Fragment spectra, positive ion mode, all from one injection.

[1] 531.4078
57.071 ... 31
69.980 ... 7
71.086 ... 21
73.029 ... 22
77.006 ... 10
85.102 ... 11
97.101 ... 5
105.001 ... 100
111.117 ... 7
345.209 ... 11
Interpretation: Likely CCCCCCCCCCCCOC(=O)CCSCCC(=O)OCCCCCCC(O)CCCCC or a close isomer (C30H58O5S, [M+H]+). Likely class: Carboxylic acids and derivatives. Observed at 605 s.
Candidates for C30H58O5S [M+H]+, with the chance of each: Didodecyl 3,3'-sulphinylbispropionate, CCCCCCCCCCCCOC(=O)CC[S+]([O-])CCC(=O)OCCCCCCCCCCCC: 0.30; CCCCCCCCCCCCOC(=O)CCSCCC(=O)OCCCCCCC(O)CCCCC: 0.05; CCCCCCCCCCCCOC(=O)CCSCC(O)C(=O)OCCCCCCCCCCCC: 0.04; CC(C)CCCCCCCCCOC(=O)CC[S+]([O-])CCC(=O)OCCCCCCCCCC(C)C (in silico): 0.03; CCCCCCCCCCCCOC(=O)CCSCCC(=O)OCCCCCCCCCCCCO (in silico): 0.03; other: 0.55
Assigned peaks: 345.209 C18H33O4S+; 111.117 C8H15+; 105.001 C3H5O2S+; 97.101 C7H13+; 85.102 C6H13+; 77.006 C2H5OS+; 73.029 C3H5O2+; 71.086 C5H11+; 57.071 C4H9+

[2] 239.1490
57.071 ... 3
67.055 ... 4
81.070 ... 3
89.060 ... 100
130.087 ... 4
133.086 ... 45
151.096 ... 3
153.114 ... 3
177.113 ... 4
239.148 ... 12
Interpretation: [M+H]+ of C10H22O6, probably pentaethylene glycol, OCCOCCOCCOCCOCCO. Likely class: Organooxygen compounds. Observed at 596 s.
Candidates for C10H22O6 [M+H]+, with the chance of each: pentaethylene glycol, OCCOCCOCCOCCOCCO: 0.89; other: 0.11
Assigned peaks: 239.148 precursor; 177.113 C8H17O4+ (*CCOCCOCCOCCO); 133.086 C6H13O3+ (*CCOCCOCCO); 89.060 C4H9O2+ (*CCOCCO)

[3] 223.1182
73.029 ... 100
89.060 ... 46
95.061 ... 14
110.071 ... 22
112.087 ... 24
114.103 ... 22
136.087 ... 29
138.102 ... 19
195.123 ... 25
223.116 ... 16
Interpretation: Neutral losses: CO to 195.123. By mass alone: 138.102 C7H12N3+, 136.087 C7H10N3+, 114.103 C5H12N3+, 112.087 C5H10N3+, 110.071 C5H8N3+, 95.061 C5H7N2+, 89.060 C4H9O2+, 73.029 C3H5O2+. Commonly read as 110.071 (histidine immonium), 89.060 (polyethylene glycol unit), though other structures fit. Formula candidates: C10H15N4O2+, score 0.21. Observed at 611 s.

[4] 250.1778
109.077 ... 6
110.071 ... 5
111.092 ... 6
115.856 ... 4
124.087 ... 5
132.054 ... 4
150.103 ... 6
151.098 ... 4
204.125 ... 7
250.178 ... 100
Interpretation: Ion formula probably C11H20N7+. Observed at 605 s.
Candidates for C11H19N7 [M+H]+, with the chance of each: CC(C)c1nn(C)c(NCCn2ccnn2)c1N: 0.14; other: 0.86
Assigned peaks: 250.178 precursor; 204.125 C10H14N5+; 151.098 C7H11N4+; 150.103 C8H12N3+; 124.087 C6H10N3+; 111.092 C6H11N2+; 110.071 C5H8N3+; 109.077 C6H9N2+

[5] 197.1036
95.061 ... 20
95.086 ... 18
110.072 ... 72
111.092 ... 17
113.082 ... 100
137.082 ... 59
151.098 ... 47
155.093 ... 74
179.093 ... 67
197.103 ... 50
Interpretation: Ion formula probably C8H13N4O2+. Observed at 600 s.
Assigned peaks: 197.103 precursor; 179.093 C8H11N4O+; 155.093 C6H11N4O+; 151.098 C7H11N4+; 137.082 C6H9N4+; 113.082 C4H9N4+; 111.092 C6H11N2+; 110.072 C5H8N3+; 95.061 C5H7N2+

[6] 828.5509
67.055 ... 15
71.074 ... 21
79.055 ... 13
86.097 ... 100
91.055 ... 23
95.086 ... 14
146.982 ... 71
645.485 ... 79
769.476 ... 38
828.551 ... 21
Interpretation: Likely formula C46H80NO8P ([M+Na]+, ion C46H80NNaO8P+). Likely class: Glycerophospholipids. Observed at 585 s.
Assigned peaks: 828.551 precursor; 146.982 C2H5NaO4P+; 95.086 C7H11+; 91.055 C7H7+; 86.097 C5H12N+; 79.055 C6H7+; 67.055 C5H7+

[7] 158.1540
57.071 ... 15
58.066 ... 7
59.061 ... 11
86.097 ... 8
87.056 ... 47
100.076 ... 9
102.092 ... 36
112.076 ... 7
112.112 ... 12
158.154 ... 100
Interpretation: Likely formula C9H19NO ([M+H]+, ion C9H20NO+). Observed at 584 s.
Assigned peaks: 158.154 precursor; 112.112 C7H14N+; 102.092 C5H12NO+; 100.076 C5H10NO+; 86.097 C5H12N+; 58.066 C3H8N+; 57.071 C4H9+

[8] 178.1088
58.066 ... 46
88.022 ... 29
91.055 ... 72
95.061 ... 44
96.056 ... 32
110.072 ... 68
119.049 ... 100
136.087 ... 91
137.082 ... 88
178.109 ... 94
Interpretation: Ion formula C8H12N5+; adduct and structure open. Observed at 599 s.
Assigned peaks: 178.109 precursor; 137.082 C6H9N4+; 136.087 C7H10N3+; 110.072 C5H8N3+; 96.056 C4H6N3+; 95.061 C5H7N2+; 58.066 C3H8N+

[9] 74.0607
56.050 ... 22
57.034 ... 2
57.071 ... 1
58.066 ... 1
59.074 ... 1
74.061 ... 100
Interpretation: Ion formula probably C3H8NO+. Observed at 600 s.
Candidates for C3H7NO [M+H]+, with the chance of each: 2-aminoprop-2-en-1-ol, C=C(N)CO: 0.15; N-Methylacetamide, CNC(C)=O: 0.11; Propanamide, CCC(N)=O: 0.09; 3-aminoprop-2-en-1-ol, NC=CCO: 0.08; Aminoacetone, CC(=O)CN: 0.07; other: 0.50
Assigned peaks: 74.061 precursor; 57.034 C3H5O+; 56.050 C3H6N+

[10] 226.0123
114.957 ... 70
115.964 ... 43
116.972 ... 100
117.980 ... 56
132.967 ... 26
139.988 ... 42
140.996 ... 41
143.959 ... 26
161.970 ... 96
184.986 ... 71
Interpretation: Likely inorganic or metal-containing ion. Observed at 591 s.

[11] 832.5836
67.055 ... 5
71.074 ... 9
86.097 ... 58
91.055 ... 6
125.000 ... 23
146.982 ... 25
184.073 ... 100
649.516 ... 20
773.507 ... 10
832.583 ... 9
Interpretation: Ion formula probably C46H84NNaO8P+. Likely class: Glycerophospholipids. Observed at 584 s.
Assigned peaks: 832.583 precursor; 146.982 C2H5NaO4P+; 91.055 C7H7+; 86.097 C5H12N+; 67.055 C5H7+

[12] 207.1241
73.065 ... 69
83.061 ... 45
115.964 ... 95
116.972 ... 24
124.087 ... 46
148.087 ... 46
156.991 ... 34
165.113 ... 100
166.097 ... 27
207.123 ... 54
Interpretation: Ion formula probably C10H15N4O+. Observed at 596 s.
Assigned peaks: 207.123 precursor; 166.097 C8H12N3O+; 165.113 C8H13N4+; 148.087 C8H10N3+; 124.087 C6H10N3+; 83.061 C4H7N2+; 73.065 C4H9O+

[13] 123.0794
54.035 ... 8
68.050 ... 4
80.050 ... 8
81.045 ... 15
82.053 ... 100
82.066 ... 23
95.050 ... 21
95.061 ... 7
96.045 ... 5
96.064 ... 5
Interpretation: By mass alone: 95.061 C5H7N2+, 95.050 C6H7O+, 82.066 C5H8N+, 81.045 C4H5N2+, 80.050 C5H6N+, 54.035 C3H4N+. Observed at 592 s.

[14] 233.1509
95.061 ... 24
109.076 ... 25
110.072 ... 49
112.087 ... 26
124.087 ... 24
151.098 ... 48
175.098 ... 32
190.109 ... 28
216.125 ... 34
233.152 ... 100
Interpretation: Likely formula C11H16N6 ([M+H]+, ion C11H17N6+). This scan alone may not settle the call. Observed at 616 s.
Assigned peaks: 233.152 precursor; 216.125 C11H14N5+; 190.109 C9H12N5+; 175.098 C9H11N4+; 151.098 C7H11N4+; 124.087 C6H10N3+; 112.087 C5H10N3+; 110.072 C5H8N3+; 109.076 C6H9N2+; 95.061 C5H7N2+

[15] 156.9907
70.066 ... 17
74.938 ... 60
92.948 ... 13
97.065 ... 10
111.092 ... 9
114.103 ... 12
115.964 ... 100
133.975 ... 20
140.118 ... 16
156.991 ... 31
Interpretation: Likely inorganic or metal-containing ion. This scan alone may not settle the call. Observed at 584 s.

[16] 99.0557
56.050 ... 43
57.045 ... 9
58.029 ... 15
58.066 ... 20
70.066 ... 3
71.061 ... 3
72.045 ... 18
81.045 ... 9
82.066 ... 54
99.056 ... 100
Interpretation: Likely formula C4H6N2O ([M+H]+, ion C4H7N2O+). Observed at 587 s.
Assigned peaks: 99.056 precursor; 81.045 C4H5N2+; 72.045 C3H6NO+; 71.061 C3H7N2+; 58.029 C2H4NO+; 57.045 C2H5N2+; 56.050 C3H6N+

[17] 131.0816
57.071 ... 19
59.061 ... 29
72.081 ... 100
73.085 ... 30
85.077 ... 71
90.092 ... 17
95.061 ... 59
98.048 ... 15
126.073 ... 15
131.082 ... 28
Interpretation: Likely formula C5H10N2O2 ([M+H]+, ion C5H11N2O2+). Observed at 608 s.
Assigned peaks: 131.082 precursor; 95.061 C5H7N2+; 85.077 C4H9N2+; 72.081 C4H10N+; 59.061 C2H7N2+; 57.071 C4H9+

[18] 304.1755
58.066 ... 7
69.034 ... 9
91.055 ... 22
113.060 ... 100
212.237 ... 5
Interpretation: [M+NH4]+ of C14H22O6, probably C=C(C)C(=O)OCCOCCOCCOC(=O)C(=C)C. Likely class: Carboxylic acids and derivatives. Observed at 594 s.
Candidates for C14H22O6 [M+NH4]+, with the chance of each: C=C(C)C(=O)OCCOCCOCCOC(=O)C(=C)C: 0.75; other: 0.25
Assigned peaks: 113.060 C6H9O2+ (*CCOC(=O)C(=C)C); 91.055 C7H7+; 69.034 C4H5O+ (*C(=O)C(=C)C)

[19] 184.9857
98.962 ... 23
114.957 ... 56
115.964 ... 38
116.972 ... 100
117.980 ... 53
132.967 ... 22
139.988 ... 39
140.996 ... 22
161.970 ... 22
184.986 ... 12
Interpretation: Likely inorganic or metal-containing ion. Observed at 605 s.

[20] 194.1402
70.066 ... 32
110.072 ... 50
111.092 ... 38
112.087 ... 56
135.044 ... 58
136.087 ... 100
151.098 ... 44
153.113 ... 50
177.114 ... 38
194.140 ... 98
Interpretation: Ion formula probably C9H16N5+. Observed at 602 s.
Assigned peaks: 194.140 precursor; 153.113 C7H13N4+; 151.098 C7H11N4+; 136.087 C7H10N3+; 112.087 C5H10N3+; 111.092 C6H11N2+; 110.072 C5H8N3+; 70.066 C4H8N+

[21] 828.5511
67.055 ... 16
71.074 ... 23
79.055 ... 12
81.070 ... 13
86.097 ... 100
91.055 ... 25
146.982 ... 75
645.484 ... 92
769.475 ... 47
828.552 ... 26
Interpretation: Likely formula C46H80NO8P ([M+Na]+, ion C46H80NNaO8P+). Likely class: Glycerophospholipids. Observed at 618 s.
Assigned peaks: 828.552 precursor; 146.982 C2H5NaO4P+; 91.055 C7H7+; 86.097 C5H12N+; 81.070 C6H9+; 79.055 C6H7+; 67.055 C5H7+

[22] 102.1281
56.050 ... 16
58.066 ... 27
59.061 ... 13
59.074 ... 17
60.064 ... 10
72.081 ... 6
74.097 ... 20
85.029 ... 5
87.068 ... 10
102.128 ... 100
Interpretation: [M+H]+ of C6H15N; best candidate, uncertain: Triethylamine, CCN(CC)CC. Likely class: Organonitrogen compounds. Observed at 608 s.
Candidates for C6H15N [M+H]+, with the chance of each: Triethylamine, CCN(CC)CC: 0.57; N,N-dimethylbutylamine, CCCCN(C)C: 0.04; hexylamine, CCCCCCN: 0.03; other: 0.36
Assigned peaks: 102.128 precursor; 74.097 C4H12N+; 72.081 C4H10N+; 58.066 C3H8N+

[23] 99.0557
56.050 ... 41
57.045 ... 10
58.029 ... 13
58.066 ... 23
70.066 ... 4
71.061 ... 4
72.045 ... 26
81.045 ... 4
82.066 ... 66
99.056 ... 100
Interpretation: Likely formula C4H6N2O ([M+H]+, ion C4H7N2O+). Observed at 608 s.

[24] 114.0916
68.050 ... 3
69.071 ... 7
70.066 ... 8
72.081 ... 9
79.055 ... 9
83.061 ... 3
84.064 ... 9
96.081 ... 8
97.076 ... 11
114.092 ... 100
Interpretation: Ion formula C6H12NO+; adduct and structure open. Observed at 597 s.
Assigned peaks: 114.092 precursor; 96.081 C6H10N+; 79.055 C6H7+; 72.081 C4H10N+; 70.066 C4H8N+; 69.071 C5H9+; 68.050 C4H6N+

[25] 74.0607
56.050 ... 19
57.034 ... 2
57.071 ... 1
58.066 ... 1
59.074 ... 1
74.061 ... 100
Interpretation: Ion formula probably C3H8NO+. Observed at 589 s.
Candidates for C3H7NO [M+H]+, with the chance of each: 2-aminoprop-2-en-1-ol, C=C(N)CO: 0.15; N-Methylacetamide, CNC(C)=O: 0.11; Propanamide, CCC(N)=O: 0.09; 3-aminoprop-2-en-1-ol, NC=CCO: 0.08; Aminoacetone, CC(=O)CN: 0.07; other: 0.50
Assigned peaks: 74.061 precursor; 57.034 C3H5O+; 56.050 C3H6N+

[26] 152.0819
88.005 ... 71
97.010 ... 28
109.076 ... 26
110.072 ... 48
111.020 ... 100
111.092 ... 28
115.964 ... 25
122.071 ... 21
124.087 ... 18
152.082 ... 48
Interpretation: Ion formula C7H10N3O+; adduct and structure open. This scan alone may not settle the call. Observed at 594 s.

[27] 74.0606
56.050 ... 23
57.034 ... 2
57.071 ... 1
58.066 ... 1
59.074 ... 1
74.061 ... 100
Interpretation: Ion formula probably C3H8NO+. Observed at 611 s.
Candidates for C3H7NO [M+H]+, with the chance of each: 2-aminoprop-2-en-1-ol, C=C(N)CO: 0.15; N-Methylacetamide, CNC(C)=O: 0.11; Propanamide, CCC(N)=O: 0.09; 3-aminoprop-2-en-1-ol, NC=CCO: 0.08; Aminoacetone, CC(=O)CN: 0.07; other: 0.50
Assigned peaks: 74.061 precursor; 57.034 C3H5O+; 56.050 C3H6N+

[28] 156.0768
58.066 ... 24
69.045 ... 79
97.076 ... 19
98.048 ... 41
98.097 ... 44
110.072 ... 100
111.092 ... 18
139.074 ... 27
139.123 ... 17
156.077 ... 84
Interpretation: Likely formula C6H9N3O2 ([M+H]+, ion C6H10N3O2+). Observed at 611 s.
Candidates for C6H9N3O2 [M+H]+, with the chance of each: histidine, NC(Cc1c[nH]cn1)C(=O)O: 0.43; other: 0.57
Assigned peaks: 156.077 precursor; 139.074 C6H9N3O+•; 110.072 C5H8N3+; 97.076 C5H9N2+; 69.045 C3H5N2+; 58.066 C3H8N+

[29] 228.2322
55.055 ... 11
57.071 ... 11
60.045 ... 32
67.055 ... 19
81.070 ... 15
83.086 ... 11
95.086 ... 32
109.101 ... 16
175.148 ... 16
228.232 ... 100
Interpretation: Likely formula C14H29NO ([M+H]+, ion C14H30NO+). Observed at 602 s.
Candidates for C14H29NO [M+H]+, with the chance of each: Tetradecanamide, CCCCCCCCCCCCCC(N)=O: 0.15; N-dodecylacetamide, CCCCCCCCCCCCNC(C)=O: 0.07; other: 0.78
Assigned peaks: 228.232 precursor; 109.101 C8H13+; 95.086 C7H11+; 83.086 C6H11+; 81.070 C6H9+; 67.055 C5H7+; 60.045 C2H6NO+; 57.071 C4H9+; 55.055 C4H7+

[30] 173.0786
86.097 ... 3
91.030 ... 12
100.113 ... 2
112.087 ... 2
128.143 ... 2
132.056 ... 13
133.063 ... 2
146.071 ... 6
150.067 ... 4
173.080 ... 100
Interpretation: By mass alone: 112.087 C5H10N3+, 91.030 C5H3N2+. Observed at 594 s.

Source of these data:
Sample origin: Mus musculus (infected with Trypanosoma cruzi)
Acquired on: Q Exactive
Study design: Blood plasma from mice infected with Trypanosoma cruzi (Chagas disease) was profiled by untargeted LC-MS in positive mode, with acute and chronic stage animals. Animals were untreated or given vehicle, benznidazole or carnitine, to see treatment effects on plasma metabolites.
Health: acute Chagas disease
Extract: methanol (100%)
Treatment: carnitine
Material: blood plasma
Method: polar C18, positive mode, Q Exactive
Latitude and longitude as deposited: 35.19 N, 97.44 W
Title: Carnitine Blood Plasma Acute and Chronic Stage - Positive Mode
